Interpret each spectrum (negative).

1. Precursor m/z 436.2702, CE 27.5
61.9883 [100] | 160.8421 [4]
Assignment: Ion formula probably C24H38NO6-. (p = 0.61).

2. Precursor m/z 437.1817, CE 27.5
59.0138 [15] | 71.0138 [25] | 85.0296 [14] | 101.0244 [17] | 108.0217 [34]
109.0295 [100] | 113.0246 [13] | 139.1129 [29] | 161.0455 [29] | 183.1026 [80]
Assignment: Tentatively C=CC(C)(O)CCC=C(C)C(=O)OCC1OC(Oc2ccc(O)cc2)C(O)C(O)C1O or a related isomer (C22H30O9, [M-H]-). (p = 0.50).
Peaks: 59.0138 = C2H3O2-; 71.0138 = C3H3O2-; 85.0296 = C4H5O2-; 101.0244 = C4H5O3-; 108.0217 = C6H4O2-•; 109.0295 = C6H5O2-; 113.0246 = C5H5O3-; 139.1129 = C9H15O-; 161.0455 = C6H9O5-; 183.1026 = C10H15O3-

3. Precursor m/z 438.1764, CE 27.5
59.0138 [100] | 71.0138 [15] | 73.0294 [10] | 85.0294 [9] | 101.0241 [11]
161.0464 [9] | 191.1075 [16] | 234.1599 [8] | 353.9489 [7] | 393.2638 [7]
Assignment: Ion formula probably C21H28NO9-. (p = 0.61).
Peaks: 59.0138 = C2H3O2-; 71.0138 = C3H3O2-; 73.0294 = C3H5O2-; 85.0294 = C4H5O2-; 101.0241 = C4H5O3-; 161.0464 = C6H9O5-; 191.1075 = C12H15O2-

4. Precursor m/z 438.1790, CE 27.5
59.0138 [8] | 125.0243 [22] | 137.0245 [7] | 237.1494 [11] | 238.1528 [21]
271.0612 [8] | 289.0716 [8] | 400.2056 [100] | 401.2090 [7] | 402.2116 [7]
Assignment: By mass alone: 125.0243 C6H5O3-, 59.0138 C2H3O2-. No formula scored well. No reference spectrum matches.

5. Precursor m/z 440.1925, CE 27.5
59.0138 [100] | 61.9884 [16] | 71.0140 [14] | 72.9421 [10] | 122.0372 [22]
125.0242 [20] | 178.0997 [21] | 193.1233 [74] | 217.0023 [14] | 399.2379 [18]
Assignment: Tentative formulas, best first: C21H30NO9-, score 0.87. If C21H30NO9-: peaks explained: 193.1233 C12H17O2-, 125.0242 C6H5O3-, 71.0140 C3H3O2-, 59.0138 C2H3O2-. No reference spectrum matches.

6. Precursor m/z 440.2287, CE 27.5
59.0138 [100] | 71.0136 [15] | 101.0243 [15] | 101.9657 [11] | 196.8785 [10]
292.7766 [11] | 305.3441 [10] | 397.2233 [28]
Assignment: Ion formula probably C22H34NO8-. (p = 0.90).
Ranked candidates for C22H35NO8 [M-H]-: CC1=CCCC2(C)OC2C2OC(=O)C(CN(C)C3C(O)OC(CO)C(O)C3O)C2CC1 (14%); none of these (86%)
Peaks: 59.0138 = C2H3O2-; 71.0136 = C3H3O2-; 101.0243 = C4H5O3-; 397.2233 = C21H33O7- loss of HNCO

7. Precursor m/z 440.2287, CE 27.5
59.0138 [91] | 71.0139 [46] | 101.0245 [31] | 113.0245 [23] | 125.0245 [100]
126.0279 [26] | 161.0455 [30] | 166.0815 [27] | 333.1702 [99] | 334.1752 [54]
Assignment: Ion formula probably C22H34NO8-. (p = 0.84).
Peaks: 59.0138 = C2H3O2-; 71.0139 = C3H3O2-; 101.0245 = C4H5O3-; 113.0245 = C5H5O3-; 125.0245 = C6H5O3-; 161.0455 = C6H9O5-; 333.1702 = C19H25O5-

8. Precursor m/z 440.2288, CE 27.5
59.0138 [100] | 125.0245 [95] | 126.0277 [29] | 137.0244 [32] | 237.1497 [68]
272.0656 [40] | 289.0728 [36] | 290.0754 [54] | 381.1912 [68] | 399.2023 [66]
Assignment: Ion formula probably C22H34NO8-. (p = 0.83).
Peaks: 59.0138 = C2H3O2-; 125.0245 = C6H5O3-; 137.0244 = C7H5O3-; 237.1497 = C14H21O3-; 381.1912 = C20H29O7- loss of C2H5NO; 399.2023 = C20H31O8- loss of C2H3N

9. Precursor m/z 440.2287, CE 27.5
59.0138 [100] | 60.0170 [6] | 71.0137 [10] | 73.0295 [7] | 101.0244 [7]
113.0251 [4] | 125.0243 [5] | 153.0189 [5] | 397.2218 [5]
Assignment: Ion C22H34NO8-, likely [M-H]- of C22H35NO8; structure open. (p = 0.83).
Peaks: 59.0138 = C2H3O2-; 71.0137 = C3H3O2-; 73.0295 = C3H5O2-; 101.0244 = C4H5O3-; 113.0251 = C5H5O3-; 125.0243 = C6H5O3-; 153.0189 = C7H5O4-

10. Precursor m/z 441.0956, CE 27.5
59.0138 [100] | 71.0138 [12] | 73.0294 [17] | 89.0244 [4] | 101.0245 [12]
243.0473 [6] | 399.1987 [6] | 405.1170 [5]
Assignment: Ion formula probably C20H22ClO9-. (p = 0.83).
Peaks: 59.0138 = C2H3O2-; 71.0138 = C3H3O2-; 73.0294 = C3H5O2-; 89.0244 = C3H5O3-; 101.0245 = C4H5O3-

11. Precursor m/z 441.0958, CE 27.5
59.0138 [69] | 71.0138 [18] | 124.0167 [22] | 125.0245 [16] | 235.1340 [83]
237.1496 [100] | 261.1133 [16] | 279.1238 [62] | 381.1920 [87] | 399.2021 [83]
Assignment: Ion formula probably C20H22ClO9-. (p = 0.63).
Peaks: 59.0138 = C2H3O2-; 71.0138 = C3H3O2-; 124.0167 = C6H4O3-•; 125.0245 = C6H5O3-; 235.1340 = C14H19O3-; 261.1133 = C15H17O4-; 279.1238 = C15H19O5-

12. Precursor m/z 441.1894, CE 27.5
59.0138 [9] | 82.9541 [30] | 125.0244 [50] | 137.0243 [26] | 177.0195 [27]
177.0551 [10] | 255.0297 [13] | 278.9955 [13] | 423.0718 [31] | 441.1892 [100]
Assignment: By mass alone: 125.0244 C6H5O3-, 59.0138 C2H3O2-. No formula scored well. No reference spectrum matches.

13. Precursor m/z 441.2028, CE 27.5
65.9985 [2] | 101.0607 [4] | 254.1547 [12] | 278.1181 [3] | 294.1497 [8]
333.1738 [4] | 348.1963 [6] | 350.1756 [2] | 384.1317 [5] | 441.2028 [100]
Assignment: Tentative formulas, best first: C24H29N2O6-, score 0.86. Top candidate: [M-H]- of C24H30N2O6. If C24H29N2O6-: fragments: 350.1756 C22H24NO3-, 348.1963 C23H26NO2-, 294.1497 C19H20NO2-, 278.1181 C18H16NO2-, 254.1547 C17H20NO-, 101.0607 C5H9O2-, 65.9985 C3NO-. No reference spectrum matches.

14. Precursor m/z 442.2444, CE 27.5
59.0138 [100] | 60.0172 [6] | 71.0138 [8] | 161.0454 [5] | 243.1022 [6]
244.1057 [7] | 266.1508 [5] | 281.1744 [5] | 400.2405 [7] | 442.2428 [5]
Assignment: Ion formula probably C22H36NO8-. (p = 0.80).
Peaks: 59.0138 = C2H3O2-; 71.0138 = C3H3O2-; 161.0454 = C6H9O5-; 243.1022 = C15H15O3-; 442.2428 = C22H36NO8- precursor

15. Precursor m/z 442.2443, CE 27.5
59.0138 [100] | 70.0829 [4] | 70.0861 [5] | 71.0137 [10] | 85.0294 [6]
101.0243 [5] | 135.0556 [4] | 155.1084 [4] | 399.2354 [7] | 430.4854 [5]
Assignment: Ion formula probably C22H36NO8-. (p = 0.80).
Peaks: 59.0138 = C2H3O2-; 71.0137 = C3H3O2-; 85.0294 = C4H5O2-; 101.0243 = C4H5O3-; 155.1084 = C9H15O2-

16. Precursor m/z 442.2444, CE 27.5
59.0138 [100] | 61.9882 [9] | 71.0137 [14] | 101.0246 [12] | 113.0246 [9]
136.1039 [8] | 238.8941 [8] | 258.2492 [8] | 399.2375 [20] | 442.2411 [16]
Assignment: Ion formula probably C22H36NO8-. (p = 0.80).
Peaks: 59.0138 = C2H3O2-; 71.0137 = C3H3O2-; 101.0246 = C4H5O3-; 113.0246 = C5H5O3-; 442.2411 = C22H36NO8- precursor

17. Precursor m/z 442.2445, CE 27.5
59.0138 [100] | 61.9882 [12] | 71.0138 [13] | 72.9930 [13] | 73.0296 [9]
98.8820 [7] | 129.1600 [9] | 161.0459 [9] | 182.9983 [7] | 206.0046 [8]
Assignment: Ion formula probably C22H36NO8-. (p = 0.80).
Peaks: 59.0138 = C2H3O2-; 71.0138 = C3H3O2-; 72.9930 = C2HO3-; 73.0296 = C3H5O2-; 161.0459 = C6H9O5-

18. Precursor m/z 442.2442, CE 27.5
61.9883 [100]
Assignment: Ion formula probably C22H36NO8-. (p = 0.73).

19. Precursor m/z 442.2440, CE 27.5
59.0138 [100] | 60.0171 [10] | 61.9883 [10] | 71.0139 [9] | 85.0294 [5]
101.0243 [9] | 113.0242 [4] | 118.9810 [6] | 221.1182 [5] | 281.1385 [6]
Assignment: Ion formula probably C22H36NO8-. (p = 0.80).
Peaks: 59.0138 = C2H3O2-; 71.0139 = C3H3O2-; 85.0294 = C4H5O2-; 101.0243 = C4H5O3-; 113.0242 = C5H5O3-; 221.1182 = C13H17O3-

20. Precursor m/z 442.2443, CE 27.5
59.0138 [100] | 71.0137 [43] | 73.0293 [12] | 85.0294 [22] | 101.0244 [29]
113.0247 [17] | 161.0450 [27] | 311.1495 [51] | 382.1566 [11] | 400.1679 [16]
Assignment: Ion formula probably C22H36NO8-. (p = 0.80).
Peaks: 59.0138 = C2H3O2-; 71.0137 = C3H3O2-; 73.0293 = C3H5O2-; 85.0294 = C4H5O2-; 101.0244 = C4H5O3-; 113.0247 = C5H5O3-; 161.0450 = C6H9O5-; 311.1495 = C16H23O6-

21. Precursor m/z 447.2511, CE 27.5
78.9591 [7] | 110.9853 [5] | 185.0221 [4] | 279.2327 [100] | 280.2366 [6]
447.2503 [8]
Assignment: Tentatively CCCCCC=CCC=CCCCCCCCC(=O)OCC(O)COP(=O)(O)OC or a related isomer (C22H41O7P, [M-H]-). Class: Glycerophospholipids. (p = 0.55).
Ranked candidates for C22H41O7P [M-H]-: CCCCCC=CCC=CCCCCCCCC(=O)OCC(O)COP(=O)(O)OC (55%); CCCCCC=CCC=CCCCCCCCC(=O)OC(CO)COP(=O)(O)OC (in silico) (6%); none of these (39%)
Peaks: 78.9591 = O3P-; 110.9853 = CH4O4P-; 185.0221 = C4H10O6P-; 279.2327 = C18H31O2-; 447.2503 = C22H40O7P- precursor

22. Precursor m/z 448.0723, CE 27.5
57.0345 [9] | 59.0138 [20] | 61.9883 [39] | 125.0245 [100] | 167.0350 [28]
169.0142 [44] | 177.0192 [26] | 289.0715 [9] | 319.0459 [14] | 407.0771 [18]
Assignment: By mass alone: 125.0245 C6H5O3-, 59.0138 C2H3O2-, 57.0345 C3H5O-. Tentative formulas, best first: C16H18NO14-, score 0.29; C20H20NO7P2-, score 0.17. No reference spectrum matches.

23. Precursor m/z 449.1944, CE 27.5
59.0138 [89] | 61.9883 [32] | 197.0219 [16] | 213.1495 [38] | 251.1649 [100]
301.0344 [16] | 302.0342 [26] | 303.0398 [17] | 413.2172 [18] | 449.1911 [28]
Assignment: Ion formula probably C21H34ClO8-. (p = 0.80).
Peaks: 59.0138 = C2H3O2-; 197.0219 = C6H10ClO5-; 213.1495 = C12H21O3-; 251.1649 = C15H23O3-; 413.2172 = C21H33O8- loss of HCl; 449.1911 = C21H34ClO8- precursor

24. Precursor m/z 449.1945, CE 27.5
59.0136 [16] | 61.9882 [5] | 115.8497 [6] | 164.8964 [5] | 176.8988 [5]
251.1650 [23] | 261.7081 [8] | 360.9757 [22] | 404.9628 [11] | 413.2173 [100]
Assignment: Ion formula probably C21H34ClO8-. (p = 0.74).
Peaks: 59.0136 = C2H3O2-; 251.1650 = C15H23O3-; 413.2173 = C21H33O8- loss of HCl

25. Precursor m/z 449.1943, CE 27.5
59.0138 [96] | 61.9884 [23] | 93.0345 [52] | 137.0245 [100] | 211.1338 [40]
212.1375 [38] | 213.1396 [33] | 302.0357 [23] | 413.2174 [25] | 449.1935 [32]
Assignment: Neutral losses: HCl to 413.2174. By mass alone: 93.0345 C6H5O-, 59.0138 C2H3O2-. No formula scored well. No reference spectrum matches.

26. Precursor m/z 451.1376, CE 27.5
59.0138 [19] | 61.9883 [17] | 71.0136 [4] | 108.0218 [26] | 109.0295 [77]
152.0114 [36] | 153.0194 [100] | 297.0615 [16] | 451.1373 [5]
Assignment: By mass alone: 109.0295 C6H5O2-, 59.0138 C2H3O2-. No formula scored well. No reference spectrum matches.

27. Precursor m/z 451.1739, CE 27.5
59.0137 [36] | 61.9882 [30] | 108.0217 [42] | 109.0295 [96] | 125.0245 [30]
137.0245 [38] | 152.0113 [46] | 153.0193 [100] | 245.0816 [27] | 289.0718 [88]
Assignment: By mass alone: 125.0245 C6H5O3-, 109.0295 C6H5O2-, 59.0137 C2H3O2-. No formula scored well. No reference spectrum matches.

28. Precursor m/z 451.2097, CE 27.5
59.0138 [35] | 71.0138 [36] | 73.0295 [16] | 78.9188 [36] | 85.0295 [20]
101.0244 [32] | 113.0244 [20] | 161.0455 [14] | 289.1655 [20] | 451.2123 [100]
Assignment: By mass alone: 161.0455 C6H9O5-, 113.0244 C5H5O3-, 101.0244 C4H5O3-, 85.0295 C4H5O2-, 73.0295 C3H5O2-, 71.0138 C3H3O2-, 59.0138 C2H3O2-. No formula scored well. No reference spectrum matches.

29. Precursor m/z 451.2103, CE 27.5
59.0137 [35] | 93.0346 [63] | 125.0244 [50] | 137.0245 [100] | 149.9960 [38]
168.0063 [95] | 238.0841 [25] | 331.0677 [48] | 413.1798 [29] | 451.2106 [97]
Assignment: By mass alone: 125.0244 C6H5O3-, 93.0346 C6H5O-, 59.0137 C2H3O2-. No formula scored well. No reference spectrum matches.

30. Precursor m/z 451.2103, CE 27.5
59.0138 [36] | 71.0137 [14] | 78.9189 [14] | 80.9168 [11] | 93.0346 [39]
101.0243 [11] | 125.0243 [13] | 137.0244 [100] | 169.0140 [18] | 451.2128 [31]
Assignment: By mass alone: 125.0243 C6H5O3-, 101.0243 C4H5O3-, 93.0346 C6H5O-, 71.0137 C3H3O2-, 59.0138 C2H3O2-. No formula scored well. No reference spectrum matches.

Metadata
Species named by the depositors: Ardisia japonica
Mass spectrometer: Q Exactive
Data set: Reference metabolome of Ardisia japonica, several tissues, redundant spectra removed
